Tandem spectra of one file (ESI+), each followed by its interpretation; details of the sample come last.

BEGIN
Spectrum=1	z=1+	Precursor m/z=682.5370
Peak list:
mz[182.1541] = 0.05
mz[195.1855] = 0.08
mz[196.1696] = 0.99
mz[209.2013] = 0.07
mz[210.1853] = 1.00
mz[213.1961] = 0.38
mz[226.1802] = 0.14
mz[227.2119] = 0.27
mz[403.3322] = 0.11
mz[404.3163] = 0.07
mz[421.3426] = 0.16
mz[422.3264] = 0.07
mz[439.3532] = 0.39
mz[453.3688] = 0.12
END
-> Formula candidates: C38H72N3O7+, score 0.12. tR 601 s.

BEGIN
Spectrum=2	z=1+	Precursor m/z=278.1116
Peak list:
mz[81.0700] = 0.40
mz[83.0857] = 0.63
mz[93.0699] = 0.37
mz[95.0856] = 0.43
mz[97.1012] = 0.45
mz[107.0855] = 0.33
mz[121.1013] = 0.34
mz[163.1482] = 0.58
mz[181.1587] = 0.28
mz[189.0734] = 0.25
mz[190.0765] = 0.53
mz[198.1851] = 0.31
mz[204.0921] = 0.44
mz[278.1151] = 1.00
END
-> Small ions: 107.0855 C8H11+, 97.1012 C7H13+, 95.0856 C7H11+, 93.0699 C7H9+, 83.0857 C6H11+, 81.0700 C6H9+. tR 599 s.

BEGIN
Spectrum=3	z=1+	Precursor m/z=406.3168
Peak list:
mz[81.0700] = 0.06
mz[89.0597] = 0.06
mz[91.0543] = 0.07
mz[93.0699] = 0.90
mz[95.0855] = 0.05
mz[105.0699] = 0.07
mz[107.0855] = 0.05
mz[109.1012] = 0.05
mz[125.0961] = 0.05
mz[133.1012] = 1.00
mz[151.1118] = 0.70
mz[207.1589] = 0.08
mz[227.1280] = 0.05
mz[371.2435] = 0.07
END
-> Small ions: 151.1118 C10H15O+, 133.1012 C10H13+, 105.0699 C8H9+, 93.0699 C7H9+, 91.0543 C7H7+, 89.0597 C4H9O2+, 81.0700 C6H9+. Formula candidates: C21H44NO6+, score 0.77. Top candidate: [M+NH4]+ of C21H40O6. tR 599 s.

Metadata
Source given for the study: environmental samples
Mass spectrometer: Q Exactive
Study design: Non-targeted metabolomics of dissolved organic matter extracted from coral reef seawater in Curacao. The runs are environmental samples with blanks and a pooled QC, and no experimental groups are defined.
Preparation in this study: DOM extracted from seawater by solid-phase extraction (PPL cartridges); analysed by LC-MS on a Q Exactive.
Sample: material: coral reef seawater dissolved organic matter; extract: solid-phase extraction (PPL); setting: coral reef; method: Q Exactive LC-MS
Project: DOM - Curacao Coral Reef
Accession: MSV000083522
